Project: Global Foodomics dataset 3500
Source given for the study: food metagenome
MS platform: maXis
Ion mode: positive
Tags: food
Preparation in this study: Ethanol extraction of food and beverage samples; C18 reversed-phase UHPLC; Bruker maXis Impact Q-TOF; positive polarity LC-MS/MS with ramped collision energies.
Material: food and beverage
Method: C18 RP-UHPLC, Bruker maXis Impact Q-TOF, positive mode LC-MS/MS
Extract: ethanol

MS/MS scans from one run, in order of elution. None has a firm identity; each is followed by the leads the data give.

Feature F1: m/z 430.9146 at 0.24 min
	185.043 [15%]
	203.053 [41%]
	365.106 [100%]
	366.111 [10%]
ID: Probably not a sample metabolite as such: salt cluster ion, C6O6F9Na4+. (p = 0.81)

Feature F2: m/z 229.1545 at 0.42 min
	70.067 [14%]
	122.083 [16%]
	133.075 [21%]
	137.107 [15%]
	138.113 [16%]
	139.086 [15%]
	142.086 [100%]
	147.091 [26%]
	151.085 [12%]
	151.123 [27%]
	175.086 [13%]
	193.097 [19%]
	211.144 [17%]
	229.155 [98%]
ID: Ion formula probably C11H21N2O3+. (p = 0.55).
Fragment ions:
  122.083 C7H10N2+•
  133.075 C8H9N2+ (loss of C3H12O3)
  137.107 C8H13N2+ (loss of C3H8O3)
  139.086 C7H11N2O+ (loss of C4H10O2)
  142.086 C7H12NO2+ (loss of C4H9NO)
  147.091 C9H11N2+ (loss of C2H10O3)
  151.123 C9H15N2+ (loss of C2H6O3)
  211.144 C11H19N2O2+ (loss of H2O)
  229.155 C11H21N2O3+ precursor

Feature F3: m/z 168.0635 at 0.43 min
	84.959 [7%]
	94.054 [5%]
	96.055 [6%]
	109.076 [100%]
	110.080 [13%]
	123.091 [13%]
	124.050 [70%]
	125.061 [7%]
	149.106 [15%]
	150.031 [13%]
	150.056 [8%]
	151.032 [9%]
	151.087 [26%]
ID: The ion is C6H11NNaO3+. Another ion of the same compound would help confirm this. Some main peaks are unassigned, so the spectrum may be mixed.

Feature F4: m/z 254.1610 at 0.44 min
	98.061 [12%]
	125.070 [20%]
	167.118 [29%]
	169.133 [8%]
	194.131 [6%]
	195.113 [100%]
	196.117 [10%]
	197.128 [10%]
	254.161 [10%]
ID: Tentatively Verpacamide A, NC(N)=NCCCC1NC(=O)C2CCCN2C1=O or a related isomer (C11H19N5O2, [M+H]+). Class: Carboxylic acids and derivatives. (p = 0.66).
Ranked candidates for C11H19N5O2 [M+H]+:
  Verpacamide A, NC(N)=NCCCC1NC(=O)C2CCCN2C1=O 0.66
  not listed 0.34
Fragment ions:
  98.061 C5H8NO+
  125.070 C6H9N2O+
  167.118 C9H15N2O+ (loss of C2H5N3O)
  169.133 C9H17N2O+ (loss of C2H3N3O)
  195.113 C10H15N2O2+ (loss of CH5N3)
  197.128 C10H17N2O2+ (loss of CH3N3)

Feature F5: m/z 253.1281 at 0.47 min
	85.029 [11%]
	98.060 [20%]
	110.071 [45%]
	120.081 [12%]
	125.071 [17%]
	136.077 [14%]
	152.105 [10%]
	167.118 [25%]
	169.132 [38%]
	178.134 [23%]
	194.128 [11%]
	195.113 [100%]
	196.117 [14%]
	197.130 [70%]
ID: Tentatively Pro-His, O=C(O)C(Cc1cnc[nH]1)NC(=O)C1CCCN1 or a related isomer (C11H16N4O3, [M+H]+). Class: Carboxylic acids and derivatives. (p = 0.51).
Ranked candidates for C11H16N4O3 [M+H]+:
  Pro-His, O=C(O)C(Cc1cnc[nH]1)NC(=O)C1CCCN1 0.39
  Histidylproline, NC(Cc1c[nH]cn1)C(=O)N1CCCC1C(=O)O 0.06
  not listed 0.55
Fragment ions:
  85.029 C4H5O2+
  98.060 C5H8NO+
  110.071 C5H8N3+
  120.081 C8H10N+
  125.071 C6H9N2O+
  167.118 C9H15N2O+ (loss of C2H2N2O2)
  178.134 C10H16N3+ (loss of CHNO3)
  194.128 C10H16N3O+ (loss of CHNO2)
  195.113 C10H15N2O2+ (loss of CH2N2O)

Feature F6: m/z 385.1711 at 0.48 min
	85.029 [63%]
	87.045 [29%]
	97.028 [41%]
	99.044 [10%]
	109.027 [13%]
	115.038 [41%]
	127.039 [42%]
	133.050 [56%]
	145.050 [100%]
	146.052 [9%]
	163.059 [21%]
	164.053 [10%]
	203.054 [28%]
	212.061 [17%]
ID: Likely formula C15H28O11 ([M+H]+, ion C15H29O11+). (p = 0.70).
Fragment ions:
  85.029 C4H5O2+
  87.045 C4H7O2+
  97.028 C5H5O2+
  99.044 C5H7O2+
  127.039 C6H7O3+
  133.050 C5H9O4+
  145.050 C6H9O4+
  163.059 C6H11O5+
  203.054 C8H11O6+

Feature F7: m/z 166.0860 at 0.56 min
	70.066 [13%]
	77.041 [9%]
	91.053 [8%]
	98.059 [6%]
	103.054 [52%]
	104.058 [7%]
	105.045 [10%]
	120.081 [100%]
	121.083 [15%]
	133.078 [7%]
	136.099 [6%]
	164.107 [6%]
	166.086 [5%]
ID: [M+H]+ of C9H11NO2, probably Phenylalanine, NC(Cc1ccccc1)C(=O)O. Class: Carboxylic acids and derivatives. A better scan would help confirm this. (p = 0.83).
Ranked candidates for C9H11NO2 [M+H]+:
  Phenylalanine, NC(Cc1ccccc1)C(=O)O 0.83
  not listed 0.17
Fragment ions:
  70.066 C4H8N+ (loss of C5H4O2)
  91.053 C7H7+ benzyl/tropylium
  103.054 C8H7+ (loss of CH5NO2)
  120.081 C8H10N+ phenylalanine immonium
  166.086 C9H12NO2+ precursor

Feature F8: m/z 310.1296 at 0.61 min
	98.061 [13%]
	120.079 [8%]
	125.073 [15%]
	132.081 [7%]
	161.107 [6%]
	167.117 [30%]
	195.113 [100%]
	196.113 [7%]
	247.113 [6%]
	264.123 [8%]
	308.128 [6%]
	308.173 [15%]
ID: The ion is C15H20NO6+. A better scan would help confirm this. Some main peaks are unassigned, so the spectrum may be mixed.

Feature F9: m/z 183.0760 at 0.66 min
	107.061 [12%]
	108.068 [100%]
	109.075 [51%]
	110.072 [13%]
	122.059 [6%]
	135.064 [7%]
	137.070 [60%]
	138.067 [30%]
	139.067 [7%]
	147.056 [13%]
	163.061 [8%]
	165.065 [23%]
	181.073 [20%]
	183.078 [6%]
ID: Likely formula C8H10N2O3 ([M+H]+, ion C8H11N2O3+). (p = 0.81).
Fragment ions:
  108.068 C6H8N2+•
  109.075 C6H9N2+ (loss of C2H2O3)
  137.070 C7H9N2O+ (loss of CH2O2)
  147.056 C8H7N2O+ (loss of 2 H2O)
  165.065 C8H9N2O2+ (loss of H2O)

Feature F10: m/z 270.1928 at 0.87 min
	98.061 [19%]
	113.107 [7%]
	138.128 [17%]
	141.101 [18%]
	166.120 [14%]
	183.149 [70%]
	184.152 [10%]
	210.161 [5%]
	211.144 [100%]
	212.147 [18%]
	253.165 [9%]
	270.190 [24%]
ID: Tentatively cyclo(L-Leu-Arg), CC(C)CC1NC(=O)C(CCCNC(=N)N)NC1=O or a related isomer (C12H23N5O2, [M+H]+). Class: Carboxylic acids and derivatives. (p = 0.63).
Ranked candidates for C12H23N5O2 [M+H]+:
  cyclo(L-Leu-Arg), CC(C)CC1NC(=O)C(CCCNC(=N)N)NC1=O 0.63
  CCC(C)C1NC(=O)C(CCCNC(=N)N)NC1=O (in silico) 0.05
  not listed 0.32
Fragment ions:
  98.061 C5H8NO+
  113.107 C6H13N2+
  138.128 C9H16N+
  141.101 C7H13N2O+
  183.149 C10H19N2O+ (loss of C2H5N3O)
  210.161 C11H20N3O+ (loss of CH4N2O)
  211.144 C11H19N2O2+ (loss of CH5N3)
  253.165 C12H21N4O2+ (loss of NH3)
  270.190 C12H24N5O2+ precursor

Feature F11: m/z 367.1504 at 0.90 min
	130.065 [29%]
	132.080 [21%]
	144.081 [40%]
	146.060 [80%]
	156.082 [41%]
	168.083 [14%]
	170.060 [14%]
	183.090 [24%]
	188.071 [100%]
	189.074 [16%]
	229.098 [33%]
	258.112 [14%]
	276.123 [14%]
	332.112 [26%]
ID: [M+H]+ of C17H22N2O7, probably 1-beta-D-Glucopyranosyl-L-tryptophan, NC(Cc1cn(C2OC(CO)C(O)C(O)C2O)c2ccccc12)C(=O)O. Class: Nucleoside and nucleotide analogues. (p = 0.71).
Ranked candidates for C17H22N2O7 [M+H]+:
  1-beta-D-Glucopyranosyl-L-tryptophan, NC(Cc1cn(C2OC(CO)C(O)C(O)C2O)c2ccccc12)C(=O)O 0.71
  Tryptophan 2-C-mannoside, NC(Cc1c(C2OC(CO)C(O)C(O)C2O)[nH]c2ccccc12)C(=O)O 0.09
  not listed 0.20
Fragment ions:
  130.065 C9H8N+ indolylmethyl (quinolinium)
  132.080 C9H10N+
  144.081 C10H10N+
  146.060 C9H8NO+
  170.060 C11H8NO+
  188.071 C11H10NO2+
  229.098 C13H13N2O2+
  258.112 C15H16NO3+
  276.123 C15H18NO4+ (loss of C2H5NO3)
  332.112 C17H18NO6+ (loss of H2O + NH3)

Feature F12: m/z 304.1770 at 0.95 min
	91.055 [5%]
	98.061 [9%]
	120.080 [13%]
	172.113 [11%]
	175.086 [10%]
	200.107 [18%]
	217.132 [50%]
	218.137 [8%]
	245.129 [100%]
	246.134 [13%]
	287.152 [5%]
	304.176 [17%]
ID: Likely N=C(N)NCCCC1NC(=O)C(Cc2ccccc2)NC1=O or a close isomer (C15H21N5O2, [M+H]+). Class: Carboxylic acids and derivatives. (p = 0.74).
Ranked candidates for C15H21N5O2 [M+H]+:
  N=C(N)NCCCC1NC(=O)C(Cc2ccccc2)NC1=O 0.74
  not listed 0.26
Fragment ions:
  91.055 C7H7+
  98.061 C5H8NO+
  120.080 C8H10N+
  172.113 C12H14N+
  175.086 C10H11N2O+
  200.107 C13H14NO+
  217.132 C11H15N5+•
  245.129 C14H17N2O2+ (loss of CH5N3)
  287.152 C15H19N4O2+ (loss of NH3)
  304.176 C15H22N5O2+ precursor

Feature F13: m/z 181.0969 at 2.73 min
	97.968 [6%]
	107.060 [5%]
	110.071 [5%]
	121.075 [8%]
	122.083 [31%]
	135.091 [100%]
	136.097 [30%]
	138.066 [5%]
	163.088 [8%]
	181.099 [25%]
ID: Ion formula probably C9H13N2O2+. This spectrum alone may not be enough to confirm it. (p = 0.71).
Fragment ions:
  107.060 C6H7N2+ (loss of C3H6O2)
  121.075 C7H9N2+ (loss of C2H4O2)
  122.083 C7H10N2+•
  135.091 C8H11N2+ (loss of CH2O2)
  181.099 C9H13N2O2+ precursor

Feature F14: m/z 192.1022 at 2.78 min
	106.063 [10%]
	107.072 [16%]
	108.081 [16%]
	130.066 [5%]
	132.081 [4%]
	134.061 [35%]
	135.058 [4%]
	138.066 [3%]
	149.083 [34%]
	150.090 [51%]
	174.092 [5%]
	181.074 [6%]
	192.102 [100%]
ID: The ion is C11H14NO2+. A better scan would help confirm this. (p = 0.98).
Fragment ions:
  107.072 C7H9N+•
  108.081 C7H10N+ (loss of C4H4O2)
  130.066 C9H8N+ (loss of C2H6O2)
  132.081 C9H10N+ (loss of C2H4O2)
  134.061 C8H8NO+ (loss of C3H6O)
  149.083 C9H11NO+•
  174.092 C11H12NO+ (loss of H2O)
  192.102 C11H14NO2+ precursor

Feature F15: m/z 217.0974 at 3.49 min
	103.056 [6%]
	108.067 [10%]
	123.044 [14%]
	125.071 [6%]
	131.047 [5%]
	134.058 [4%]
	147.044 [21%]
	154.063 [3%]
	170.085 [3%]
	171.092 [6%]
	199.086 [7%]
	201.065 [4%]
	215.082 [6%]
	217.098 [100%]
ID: Likely formula C12H12N2O2 ([M+H]+, ion C12H13N2O2+). (p = 0.84).
Ranked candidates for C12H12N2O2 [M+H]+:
  Cc1cncc(Cc2ccc(O)c(O)c2)n1 (in silico) 0.08
  Cc1cnc(Cc2ccc(O)c(O)c2)cn1 (in silico) 0.06
  not listed 0.86
Fragment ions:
  123.044 C7H7O2+ (loss of C5H6N2)
  125.071 C6H9N2O+ (loss of C6H4O)
  147.044 C9H7O2+ (loss of C3H6N2)
  170.085 C11H10N2+•
  171.092 C11H11N2+ (loss of CH2O2)
  199.086 C12H11N2O+ (loss of H2O)
  217.098 C12H13N2O2+ precursor

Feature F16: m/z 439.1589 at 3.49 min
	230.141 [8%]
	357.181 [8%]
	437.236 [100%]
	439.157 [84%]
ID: Ion formula probably C19H28NaO10+. Another ion of the same compound would help confirm this.

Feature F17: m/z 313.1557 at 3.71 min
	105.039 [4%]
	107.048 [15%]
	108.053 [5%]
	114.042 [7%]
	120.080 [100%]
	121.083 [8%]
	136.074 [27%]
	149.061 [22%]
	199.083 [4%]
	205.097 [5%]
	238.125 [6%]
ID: Likely Phe-Phe, NC(Cc1ccccc1)C(=O)NC(Cc1ccccc1)C(=O)O or a close isomer (C18H20N2O3, [M+H]+). Class: Carboxylic acids and derivatives. A better scan would help confirm this. (p = 0.83).
Ranked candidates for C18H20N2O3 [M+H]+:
  Phe-Phe, NC(Cc1ccccc1)C(=O)NC(Cc1ccccc1)C(=O)O 0.83
  not listed 0.17
Fragment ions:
  120.080 C8H10N+
  205.097 C11H13N2O2+

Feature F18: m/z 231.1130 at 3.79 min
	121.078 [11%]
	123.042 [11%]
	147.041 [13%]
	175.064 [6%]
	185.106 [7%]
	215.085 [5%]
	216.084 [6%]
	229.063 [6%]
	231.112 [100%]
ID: The ion is C13H15N2O2+. A better scan would help confirm this.

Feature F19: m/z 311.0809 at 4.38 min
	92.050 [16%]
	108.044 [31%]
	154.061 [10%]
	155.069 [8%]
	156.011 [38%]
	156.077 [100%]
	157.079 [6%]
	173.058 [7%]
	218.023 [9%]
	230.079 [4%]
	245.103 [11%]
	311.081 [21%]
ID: [M+H]+ of C12H14N4O4S, probably Sulfadimethoxine, COc1cc(NS(=O)(=O)c2ccc(N)cc2)nc(OC)n1. Class: Benzene and substituted derivatives. (p = 0.79).
Ranked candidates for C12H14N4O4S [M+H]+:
  Sulfadimethoxine, COc1cc(NS(=O)(=O)c2ccc(N)cc2)nc(OC)n1 0.79
  sulphamoprine, COc1cc(OC)nc(NS(=O)(=O)c2ccc(N)cc2)n1 0.09
  Sulfadoxine, COc1ncnc(NS(=O)(=O)c2ccc(N)cc2)c1OC 0.05
  not listed 0.07
Fragment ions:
  92.050 C6H6N+ from *c1ccc(N)cc1
  108.044 C6H6NO+
  154.061 C6H8N3O2+ from *Nc1cc(OC)nc(OC)n1
  156.011 C6H6NO2S+ from *S(=O)(=O)c1ccc(N)cc1
  156.077 C6H10N3O2+ from *Nc1cc(OC)nc(OC)n1
  218.023 C6H8N3O4S+ from *S(=O)(=O)Nc1cc(OC)nc(OC)n1
  245.103 C12H13N4O2+ (loss of H2O2S)
  311.081 C12H15N4O4S+ precursor

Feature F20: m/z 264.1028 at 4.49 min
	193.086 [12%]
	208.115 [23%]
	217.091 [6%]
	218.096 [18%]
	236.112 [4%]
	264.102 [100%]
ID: Ion formula probably C17H14NO2+.

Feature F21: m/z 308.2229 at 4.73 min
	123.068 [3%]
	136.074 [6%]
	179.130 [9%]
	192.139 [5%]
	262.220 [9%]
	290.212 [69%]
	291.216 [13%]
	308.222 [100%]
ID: Likely formula C18H29NO3 ([M+H]+, ion C18H30NO3+). A better scan would help confirm this. (p = 0.89).
Fragment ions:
  179.130 C11H17NO+•
  192.139 C12H18NO+
  290.212 C18H28NO2+ (loss of H2O)
  308.222 C18H30NO3+ precursor

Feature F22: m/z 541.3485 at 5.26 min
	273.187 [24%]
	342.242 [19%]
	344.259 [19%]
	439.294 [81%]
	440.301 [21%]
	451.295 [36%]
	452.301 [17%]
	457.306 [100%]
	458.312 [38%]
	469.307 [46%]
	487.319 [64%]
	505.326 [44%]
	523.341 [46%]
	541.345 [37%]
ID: Likely formula C28H48N2O8 ([M+H]+, ion C28H49N2O8+). (p = 0.75).
Fragment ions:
  344.259 C22H34NO2+
  439.294 C27H39N2O3+
  440.301 C24H42NO6+
  451.295 C28H39N2O3+ (loss of H10O5)
  452.301 C25H42NO6+ (loss of C3H7NO2)
  457.306 C27H41N2O4+ (loss of CH8O4)
  469.307 C28H41N2O4+ (loss of H8O4)
  487.319 C28H43N2O5+ (loss of 3 H2O)
  505.326 C28H45N2O6+ (loss of 2 H2O)
  541.345 C28H49N2O8+ precursor

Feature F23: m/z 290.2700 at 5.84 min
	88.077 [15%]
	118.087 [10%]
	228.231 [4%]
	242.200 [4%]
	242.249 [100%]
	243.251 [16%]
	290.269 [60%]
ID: Likely formula C16H35NO3 ([M+H]+, ion C16H36NO3+). Class: Organonitrogen compounds. (p = 0.81).
Ranked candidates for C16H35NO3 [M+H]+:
  N,N-bis(2-hydroxyethyl)dodecan-1-amine oxide, CCCCCCCCCCCC[N+]([O-])(CCO)CCO 0.46
  not listed 0.54
Fragment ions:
  118.087 C5H12NO2+
  228.231 C14H30NO+ (loss of C2H6O2)
  242.249 C15H32NO+ (loss of CH4O2)
  290.269 C16H36NO3+ precursor

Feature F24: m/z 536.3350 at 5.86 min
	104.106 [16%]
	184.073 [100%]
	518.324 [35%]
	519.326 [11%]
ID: Likely formula C26H50NO8P ([M+H]+, ion C26H51NO8P+). Class: Glycerophospholipids. (p = 0.80).
Fragment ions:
  184.073 C5H15NO4P+
  518.324 C26H49NO7P+ (loss of H2O)

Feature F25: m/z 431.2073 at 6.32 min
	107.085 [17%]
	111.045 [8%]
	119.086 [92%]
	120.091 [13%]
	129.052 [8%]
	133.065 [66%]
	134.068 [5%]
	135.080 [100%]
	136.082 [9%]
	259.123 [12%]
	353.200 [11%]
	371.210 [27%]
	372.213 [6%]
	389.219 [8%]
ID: The ion is C24H31O7+. A better scan would help confirm this. (p = 0.97).
Fragment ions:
  107.085 C8H11+
  119.086 C9H11+
  133.065 C9H9O+
  135.080 C9H11O+

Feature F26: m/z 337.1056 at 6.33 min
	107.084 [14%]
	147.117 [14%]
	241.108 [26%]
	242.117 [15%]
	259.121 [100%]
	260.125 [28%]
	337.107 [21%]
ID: Ion formula probably C20H17O5+. A better scan would help confirm this.

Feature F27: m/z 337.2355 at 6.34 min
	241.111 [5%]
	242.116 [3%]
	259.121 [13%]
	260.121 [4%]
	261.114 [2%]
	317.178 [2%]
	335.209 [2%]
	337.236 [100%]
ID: Ion formula probably C18H34NaO4+. A better scan would help confirm this.

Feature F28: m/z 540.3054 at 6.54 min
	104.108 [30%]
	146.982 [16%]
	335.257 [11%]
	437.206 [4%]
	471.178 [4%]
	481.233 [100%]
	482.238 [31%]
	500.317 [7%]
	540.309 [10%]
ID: Likely formula C26H48NO7P ([M+Na]+, ion C26H48NNaO7P+). Class: Glycerophospholipids. (p = 0.96).
Fragment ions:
  104.108 C5H14NO+
  146.982 C2H5NaO4P+
  437.206 C21H35NaO6P+
  481.233 C23H39NaO7P+ (loss of C3H9N)
  540.309 C26H48NNaO7P+ precursor

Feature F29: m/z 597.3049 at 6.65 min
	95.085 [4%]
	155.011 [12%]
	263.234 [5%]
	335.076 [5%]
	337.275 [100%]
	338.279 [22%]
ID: Tentatively the lipid LPI 18:2 (C27H49O12P, [M+H]+). (p = 0.67).
Fragment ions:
  95.085 C7H11+
  155.011 C3H8O5P+
  337.275 C21H37O3+
